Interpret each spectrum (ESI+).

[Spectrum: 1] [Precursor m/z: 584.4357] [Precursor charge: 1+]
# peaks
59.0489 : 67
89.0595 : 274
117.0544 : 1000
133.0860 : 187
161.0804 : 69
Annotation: Tentatively CCCCCCCCCCCCOCCOCCOCCOCCOCCOCCOCCOCC(=O)OC or a related isomer (C29H58O10, [M+NH4]+). Class: Carboxylic acids and derivatives. (p = 0.61). Retention time: 20.0 min.
Possible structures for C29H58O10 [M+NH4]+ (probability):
CCCCCCCCCCCCOCCOCCOCCOCCOCCOCCOCCOCC(=O)OC, p=0.61
other, p=0.39
Assigned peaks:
59.0489 C3H7O+
89.0595 C4H9O2+
117.0544 C5H9O3+
133.0860 C6H13O3+
161.0804 C7H13O4+

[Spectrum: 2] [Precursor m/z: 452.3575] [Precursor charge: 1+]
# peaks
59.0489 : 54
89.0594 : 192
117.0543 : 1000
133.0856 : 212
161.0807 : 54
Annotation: Tentatively CCCCCCCCCCCCOCCOCCOCCOCCOCC(=O)OC or a related isomer (C23H46O7, [M+NH4]+). Class: Carboxylic acids and derivatives. (p = 0.62). Retention time: 20.2 min.
Possible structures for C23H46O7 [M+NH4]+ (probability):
CCCCCCCCCCCCOCCOCCOCCOCCOCC(=O)OC, p=0.62
CCCCCCCCCCCCOCCOCCOCCOCCOCCC(=O)O, p=0.04
other, p=0.34
Assigned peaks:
59.0489 C3H7O+
89.0594 C4H9O2+
117.0543 C5H9O3+
133.0856 C6H13O3+
161.0807 C7H13O4+

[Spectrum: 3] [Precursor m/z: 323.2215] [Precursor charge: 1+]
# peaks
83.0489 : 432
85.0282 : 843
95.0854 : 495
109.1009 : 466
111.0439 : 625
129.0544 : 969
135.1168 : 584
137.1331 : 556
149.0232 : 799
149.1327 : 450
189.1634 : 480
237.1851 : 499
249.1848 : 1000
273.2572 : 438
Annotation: Best ion formula, uncertain: C19H31O4+. (p = 0.81). Retention time: 20.5 min.
Assigned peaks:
83.0489 C5H7O+
85.0282 C4H5O2+
95.0854 C7H11+
109.1009 C8H13+
111.0439 C6H7O2+
129.0544 C6H9O3+ loss of C13H22O
135.1168 C10H15+ loss of C9H16O4
137.1331 C10H17+ loss of C9H14O4
149.0232 C8H5O3+ loss of C11H26O
149.1327 C11H17+ loss of C8H14O4
189.1634 C14H21+ loss of C5H10O4
237.1851 C15H25O2+ loss of C4H6O2
249.1848 C16H25O2+ loss of C3H6O2

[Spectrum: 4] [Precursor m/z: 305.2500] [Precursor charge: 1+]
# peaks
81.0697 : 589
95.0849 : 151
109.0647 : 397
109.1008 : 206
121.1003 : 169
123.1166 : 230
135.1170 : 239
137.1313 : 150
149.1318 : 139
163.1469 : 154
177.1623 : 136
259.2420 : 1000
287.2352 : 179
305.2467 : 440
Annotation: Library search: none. Formula: undetermined. Fragments with one fitting formula: 95.0849 C7H11+, 81.0697 C6H9+. Retention time: 20.6 min.

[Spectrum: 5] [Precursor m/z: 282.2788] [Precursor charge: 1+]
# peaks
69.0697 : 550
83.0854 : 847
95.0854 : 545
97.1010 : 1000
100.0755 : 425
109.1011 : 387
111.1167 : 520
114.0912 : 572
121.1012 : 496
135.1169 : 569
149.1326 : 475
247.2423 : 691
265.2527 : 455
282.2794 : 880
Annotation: Tentatively the lipid FA 18:1 amide (C18H35NO, [M+H]+). (p = 0.52). Retention time: 20.6 min.
Assigned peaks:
69.0697 C5H9+
83.0854 C6H11+ loss of C12H25NO
95.0854 C7H11+ loss of C11H25NO
97.1010 C7H13+ loss of C11H23NO
100.0755 C5H10NO+ loss of C13H26
109.1011 C8H13+ loss of C10H23NO
111.1167 C8H15+ loss of C10H21NO
114.0912 C6H12NO+ loss of C12H24
121.1012 C9H13+ loss of C9H23NO
135.1169 C10H15+ loss of C8H21NO
149.1326 C11H17+ loss of C7H19NO
247.2423 C18H31+ loss of H2O + NH3
265.2527 C18H33O+ loss of NH3
282.2794 C18H36NO+ precursor

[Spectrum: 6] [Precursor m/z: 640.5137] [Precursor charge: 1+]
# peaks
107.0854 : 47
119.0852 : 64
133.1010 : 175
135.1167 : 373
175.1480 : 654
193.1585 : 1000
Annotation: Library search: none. Formula candidates: C37H70NO7+ 0.85. If C37H70NO7+: main product ions: 193.1585 C13H21O+, 175.1480 C13H19+, 135.1167 C10H15+, 133.1010 C10H13+, 119.0852 C9H11+, 107.0854 C8H11+. Retention time: 20.7 min.

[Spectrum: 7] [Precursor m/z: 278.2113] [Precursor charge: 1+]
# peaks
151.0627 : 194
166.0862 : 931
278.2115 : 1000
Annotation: [M+H]+ of C17H27NO2, probably 2-Ethylhexyl 4-(dimethylamino)benzoate, CCCCC(CC)COC(=O)c1ccc(N(C)C)cc1. Class: Benzene and substituted derivatives. (p = 0.80). Retention time: 20.7 min.
Possible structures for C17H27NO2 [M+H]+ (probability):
2-Ethylhexyl 4-(dimethylamino)benzoate, CCCCC(CC)COC(=O)c1ccc(N(C)C)cc1, p=0.80
octyl 4-(dimethylamino)benzoate, CCCCCCCCOC(=O)c1ccc(N(C)C)cc1, p=0.11
other, p=0.09
Assigned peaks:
151.0627 C8H9NO2+•
166.0862 C9H12NO2+ loss of C8H16
278.2115 C17H28NO2+ precursor

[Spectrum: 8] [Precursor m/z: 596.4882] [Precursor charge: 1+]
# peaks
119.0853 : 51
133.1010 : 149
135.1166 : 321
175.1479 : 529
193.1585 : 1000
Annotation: Ion C35H66NO6+, likely [M+NH4]+ of C35H62O6; structure open. (p = 0.85). Retention time: 20.7 min.
Assigned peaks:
119.0853 C9H11+
133.1010 C10H13+
135.1166 C10H15+
175.1479 C13H19+
193.1585 C13H21O+

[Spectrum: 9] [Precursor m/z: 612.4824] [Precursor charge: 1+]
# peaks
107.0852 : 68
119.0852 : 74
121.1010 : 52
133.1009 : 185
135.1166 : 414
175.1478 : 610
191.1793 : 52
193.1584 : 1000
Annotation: Best ion formula, uncertain: C35H66NO7+. (p = 0.51). Retention time: 20.8 min.
Assigned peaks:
107.0852 C8H11+
119.0852 C9H11+
121.1010 C9H13+
133.1009 C10H13+
135.1166 C10H15+
175.1478 C13H19+
191.1793 C14H23+
193.1584 C13H21O+

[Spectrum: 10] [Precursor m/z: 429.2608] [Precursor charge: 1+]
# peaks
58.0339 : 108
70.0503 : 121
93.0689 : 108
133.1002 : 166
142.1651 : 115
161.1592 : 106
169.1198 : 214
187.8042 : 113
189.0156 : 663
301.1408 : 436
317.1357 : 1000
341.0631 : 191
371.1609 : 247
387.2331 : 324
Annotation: Best ion formula, uncertain: C24H38NaO5+. A better scan would help confirm this. (p = 0.79). Retention time: 20.9 min.
Assigned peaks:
93.0689 C7H9+
133.1002 C10H13+
169.1198 C8H18NaO2+
189.0156 C8H6NaO4+
301.1408 C16H22NaO4+ loss of C8H16O
317.1357 C16H22NaO5+ loss of C8H16

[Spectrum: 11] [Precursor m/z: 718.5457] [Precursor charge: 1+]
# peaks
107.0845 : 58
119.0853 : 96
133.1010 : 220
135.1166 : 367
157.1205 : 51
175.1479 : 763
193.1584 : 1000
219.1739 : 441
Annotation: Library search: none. Formula candidates: C39H76NO10+ 0.79. Top candidate: [M+H]+ of C39H75NO10. If C39H76NO10+: assigned ions: 219.1739 C15H23O+, 193.1584 C13H21O+, 175.1479 C13H19+, 135.1166 C10H15+, 133.1010 C10H13+, 119.0853 C9H11+, 107.0845 C8H11+. Retention time: 21.0 min.

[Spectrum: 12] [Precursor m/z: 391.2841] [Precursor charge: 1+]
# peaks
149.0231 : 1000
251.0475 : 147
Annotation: Ion C24H39O4+, likely [M+H]+ of C24H38O4; structure open. Class: Benzene and substituted derivatives. (p = 0.76). Retention time: 21.0 min.
Assigned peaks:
149.0231 C8H5O3+

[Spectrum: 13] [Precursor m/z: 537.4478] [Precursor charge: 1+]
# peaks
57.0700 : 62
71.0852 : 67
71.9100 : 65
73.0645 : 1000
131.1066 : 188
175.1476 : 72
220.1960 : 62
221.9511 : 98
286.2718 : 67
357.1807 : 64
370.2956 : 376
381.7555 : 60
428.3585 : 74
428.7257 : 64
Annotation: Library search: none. Formula: undetermined. Fragments with one fitting formula: 131.1066 C7H15O2+, 73.0645 C4H9O+, 71.0852 C5H11+, 57.0700 C4H9+. Retention time: 21.1 min.

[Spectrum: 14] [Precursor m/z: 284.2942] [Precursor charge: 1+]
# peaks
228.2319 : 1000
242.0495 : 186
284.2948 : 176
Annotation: Ion C18H38NO+, likely [M+H]+ of C18H37NO; structure open. (p = 0.85). Retention time: 21.2 min.
Assigned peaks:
228.2319 C14H30NO+ loss of C4H8
284.2948 C18H38NO+ precursor

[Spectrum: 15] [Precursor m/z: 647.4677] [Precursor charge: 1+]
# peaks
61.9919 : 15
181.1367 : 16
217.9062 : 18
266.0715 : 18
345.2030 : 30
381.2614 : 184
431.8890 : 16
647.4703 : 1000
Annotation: Best ion formula, uncertain: C33H68NaO10+. This ion alone may not settle the call. Retention time: 21.2 min.

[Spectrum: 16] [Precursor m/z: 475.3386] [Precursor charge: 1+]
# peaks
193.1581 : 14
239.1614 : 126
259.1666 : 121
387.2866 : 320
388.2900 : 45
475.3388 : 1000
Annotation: Ion C27H48NaO5+, likely [M+Na]+ of C27H48O5; structure open. (p = 0.83). Retention time: 21.2 min.
Assigned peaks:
193.1581 C13H21O+
239.1614 C12H24NaO3+
259.1666 C15H24NaO2+
387.2866 C23H40NaO3+ loss of C4H8O2
475.3388 C27H48NaO5+ precursor

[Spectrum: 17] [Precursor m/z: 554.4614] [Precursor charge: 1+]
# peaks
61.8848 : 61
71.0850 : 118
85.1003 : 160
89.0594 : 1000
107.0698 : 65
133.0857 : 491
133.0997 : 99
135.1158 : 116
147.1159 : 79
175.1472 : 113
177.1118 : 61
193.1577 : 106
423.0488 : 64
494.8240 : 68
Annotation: Best ion formula, uncertain: C29H64NO8+. (p = 0.58). Retention time: 21.3 min.
Assigned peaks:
71.0850 C5H11+
85.1003 C6H13+
107.0698 C4H11O3+
135.1158 C10H15+
147.1159 C11H15+
175.1472 C13H19+
193.1577 C13H21O+

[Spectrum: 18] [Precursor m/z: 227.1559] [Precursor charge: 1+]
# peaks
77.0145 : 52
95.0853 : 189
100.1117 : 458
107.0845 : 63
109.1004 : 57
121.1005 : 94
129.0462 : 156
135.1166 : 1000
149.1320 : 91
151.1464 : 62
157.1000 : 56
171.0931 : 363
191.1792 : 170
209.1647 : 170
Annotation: Best ion formula, uncertain: C14H24Cl+. (p = 0.66). Retention time: 21.3 min.
Assigned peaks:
77.0145 C3H6Cl+ loss of C11H18
95.0853 C7H11+ loss of C7H13Cl
107.0845 C8H11+ loss of C6H13Cl
109.1004 C8H13+ loss of C6H11Cl
121.1005 C9H13+ loss of C5H11Cl
129.0462 C7H10Cl+ loss of C7H14
135.1166 C10H15+ loss of C4H9Cl
149.1320 C11H17+ loss of C3H7Cl
171.0931 C10H16Cl+ loss of C4H8
191.1792 C14H23+ loss of HCl

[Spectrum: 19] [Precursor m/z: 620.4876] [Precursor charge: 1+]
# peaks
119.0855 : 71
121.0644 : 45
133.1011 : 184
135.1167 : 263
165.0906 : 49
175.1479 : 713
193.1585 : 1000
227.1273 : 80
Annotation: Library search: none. Formula candidates: C37H66NO6+ 0.83. If C37H66NO6+: peaks explained: 227.1273 C12H19O4+, 193.1585 C13H21O+, 175.1479 C13H19+, 165.0906 C10H13O2+, 135.1167 C10H15+, 133.1011 C10H13+, 121.0644 C8H9O+, 119.0855 C9H11+. Retention time: 21.4 min.

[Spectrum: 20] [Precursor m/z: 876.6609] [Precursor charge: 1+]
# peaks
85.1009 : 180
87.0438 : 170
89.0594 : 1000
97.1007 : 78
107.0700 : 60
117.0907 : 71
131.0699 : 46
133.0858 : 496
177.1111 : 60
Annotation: Tentatively CCCCCCCCCCCCCCCCOCCOCCOCCOCCOCCOCCOCCOCCOCCOCCOCCOCCOCCOCCO or a related isomer (C44H90O15, [M+NH4]+). Class: Organooxygen compounds. (p = 0.52). Retention time: 21.5 min.
Possible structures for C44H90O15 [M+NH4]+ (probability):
CCCCCCCCCCCCCCCCOCCOCCOCCOCCOCCOCCOCCOCCOCCOCCOCCOCCOCCOCCO, p=0.43
other, p=0.57
Assigned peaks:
85.1009 C6H13+
87.0438 C4H7O2+
89.0594 C4H9O2+
97.1007 C7H13+
107.0700 C4H11O3+
117.0907 C6H13O2+
131.0699 C6H11O3+
133.0858 C6H13O3+
177.1111 C8H17O4+

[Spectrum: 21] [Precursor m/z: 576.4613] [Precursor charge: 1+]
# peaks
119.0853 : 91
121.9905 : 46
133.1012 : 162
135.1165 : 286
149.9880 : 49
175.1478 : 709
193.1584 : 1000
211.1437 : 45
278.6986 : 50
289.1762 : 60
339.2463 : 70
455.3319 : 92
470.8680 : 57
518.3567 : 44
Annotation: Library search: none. Formula candidates: C35H62NO5+ 0.68. If C35H62NO5+: assigned ions: 193.1584 C13H21O+, 175.1478 C13H19+, 135.1165 C10H15+, 133.1012 C10H13+, 119.0853 C9H11+. Retention time: 21.5 min.

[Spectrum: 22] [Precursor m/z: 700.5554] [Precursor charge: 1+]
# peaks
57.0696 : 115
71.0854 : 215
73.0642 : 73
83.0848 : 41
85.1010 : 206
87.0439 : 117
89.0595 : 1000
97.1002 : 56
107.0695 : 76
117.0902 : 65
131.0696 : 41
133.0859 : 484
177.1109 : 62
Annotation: Tentatively CCCCCCCCCCCCCCCCOCCOCCOCCOCCOCCOCCOCCOCCOCCOCCO or a related isomer (C36H74O11, [M+NH4]+). Class: Organooxygen compounds. (p = 0.52). Retention time: 21.6 min.
Possible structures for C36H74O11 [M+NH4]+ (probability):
CCCCCCCCCCCCCCCCOCCOCCOCCOCCOCCOCCOCCOCCOCCOCCO, p=0.40
other, p=0.60
Assigned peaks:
57.0696 C4H9+
71.0854 C5H11+
73.0642 C4H9O+
83.0848 C6H11+
85.1010 C6H13+
87.0439 C4H7O2+
89.0595 C4H9O2+
97.1002 C7H13+
107.0695 C4H11O3+
117.0902 C6H13O2+
131.0696 C6H11O3+
133.0859 C6H13O3+
177.1109 C8H17O4+

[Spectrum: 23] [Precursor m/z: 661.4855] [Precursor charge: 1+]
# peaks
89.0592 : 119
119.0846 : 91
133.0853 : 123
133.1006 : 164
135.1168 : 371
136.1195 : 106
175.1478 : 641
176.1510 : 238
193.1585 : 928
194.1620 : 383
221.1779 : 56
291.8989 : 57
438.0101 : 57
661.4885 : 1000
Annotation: Tentatively CCCCCCCCCCCCCCCCOCCOCCOCCOCCOCCOCCOCCOCCOCCO or a related isomer (C34H70O10, [M+Na]+). Class: Organooxygen compounds. This ion alone may not settle the call. (p = 0.58). Retention time: 21.6 min.
Assigned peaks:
119.0846 C9H11+
133.1006 C10H13+
135.1168 C10H15+
175.1478 C13H19+
193.1585 C13H21O+
661.4885 C34H70NaO10+ precursor

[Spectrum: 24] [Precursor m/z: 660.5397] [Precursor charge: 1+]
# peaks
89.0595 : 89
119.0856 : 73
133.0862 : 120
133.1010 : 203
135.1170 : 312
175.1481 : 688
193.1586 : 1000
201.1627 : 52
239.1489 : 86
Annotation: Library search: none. Formula candidates: C37H74NO8+ 0.75. If C37H74NO8+: fragment formulas: 239.1489 C10H23O6+, 201.1627 C15H21+, 193.1586 C13H21O+, 175.1481 C13H19+, 135.1170 C10H15+, 133.1010 C10H13+, 119.0856 C9H11+. Retention time: 21.7 min.

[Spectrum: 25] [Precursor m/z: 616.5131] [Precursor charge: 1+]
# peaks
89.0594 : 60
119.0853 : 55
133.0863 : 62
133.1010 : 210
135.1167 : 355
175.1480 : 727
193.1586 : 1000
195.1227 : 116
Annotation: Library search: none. Formula candidates: C35H70NO7+ 0.86. If C35H70NO7+: main product ions: 195.1227 C8H19O5+, 193.1586 C13H21O+, 175.1480 C13H19+, 135.1167 C10H15+, 133.1010 C10H13+, 119.0853 C9H11+. Retention time: 21.7 min.

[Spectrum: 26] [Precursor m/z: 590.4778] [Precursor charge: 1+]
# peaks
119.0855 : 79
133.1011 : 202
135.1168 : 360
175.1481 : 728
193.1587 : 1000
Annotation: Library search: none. Formula candidates: C36H64NO5+ 0.77. Top candidate: [M+NH4]+ of C36H60O5. If C36H64NO5+: peaks explained: 193.1587 C13H21O+, 175.1481 C13H19+, 135.1168 C10H15+, 133.1011 C10H13+, 119.0855 C9H11+. Retention time: 21.9 min.

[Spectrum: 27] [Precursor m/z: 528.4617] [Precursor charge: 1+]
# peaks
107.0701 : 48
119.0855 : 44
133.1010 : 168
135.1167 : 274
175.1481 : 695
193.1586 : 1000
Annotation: Best ion formula, uncertain: C31H62NO5+. (p = 0.57). Retention time: 22.0 min.
Assigned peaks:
107.0701 C4H11O3+
119.0855 C9H11+
133.1010 C10H13+
135.1167 C10H15+
175.1481 C13H19+
193.1586 C13H21O+

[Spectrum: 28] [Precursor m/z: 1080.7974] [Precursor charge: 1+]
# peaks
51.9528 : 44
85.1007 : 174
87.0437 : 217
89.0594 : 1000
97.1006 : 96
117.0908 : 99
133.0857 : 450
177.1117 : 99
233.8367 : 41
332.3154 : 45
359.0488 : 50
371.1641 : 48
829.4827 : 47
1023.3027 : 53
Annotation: Ion C54H114NO19+, likely [M+NH4]+ of C54H110O19; structure open. Class: Organooxygen compounds. (p = 0.86). Retention time: 22.1 min.
Possible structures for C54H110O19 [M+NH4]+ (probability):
CCCCCCCCCCCCCCCCCCOCCOCCOCCOCCOCCOCCOCCOCCOCCOCCOCCOCCOCCOCCOCCOCCOCCOCCO, p=0.48
other, p=0.52
Assigned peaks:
85.1007 C6H13+
87.0437 C4H7O2+
89.0594 C4H9O2+
97.1006 C7H13+
117.0908 C6H13O2+
133.0857 C6H13O3+
177.1117 C8H17O4+
332.3154 C19H42NO3+
371.1641 C25H23O3+

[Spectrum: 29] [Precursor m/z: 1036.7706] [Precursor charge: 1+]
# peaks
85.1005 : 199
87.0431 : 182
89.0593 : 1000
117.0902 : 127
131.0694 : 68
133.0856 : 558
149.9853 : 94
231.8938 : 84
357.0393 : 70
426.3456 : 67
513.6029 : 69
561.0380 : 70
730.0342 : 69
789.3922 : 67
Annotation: Ion C52H110NO18+, likely [M+NH4]+ of C52H106O18; structure open. A better scan would help confirm this. (p = 0.78). Retention time: 22.2 min.
Possible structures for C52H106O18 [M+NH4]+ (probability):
CCCCCCCCCCCCCCCCCCOCCOCCOCCOCCOCCOCCOCCOCCOCCOCCOCCOCCOCCOCCOCCOCCOCCO, p=0.35
other, p=0.65
Assigned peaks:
85.1005 C6H13+
87.0431 C4H7O2+
89.0593 C4H9O2+
117.0902 C6H13O2+
131.0694 C6H11O3+
133.0856 C6H13O3+

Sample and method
Source given for the study: environmental samples
Instrument: Q Exactive
Preparation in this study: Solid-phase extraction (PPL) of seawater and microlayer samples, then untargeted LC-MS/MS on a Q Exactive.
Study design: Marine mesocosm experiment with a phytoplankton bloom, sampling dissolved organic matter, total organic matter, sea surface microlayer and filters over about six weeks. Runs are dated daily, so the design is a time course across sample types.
Sample metadata: setting: seaspray mesocosm; extract: solid-phase extraction (PPL); material: filter
Title: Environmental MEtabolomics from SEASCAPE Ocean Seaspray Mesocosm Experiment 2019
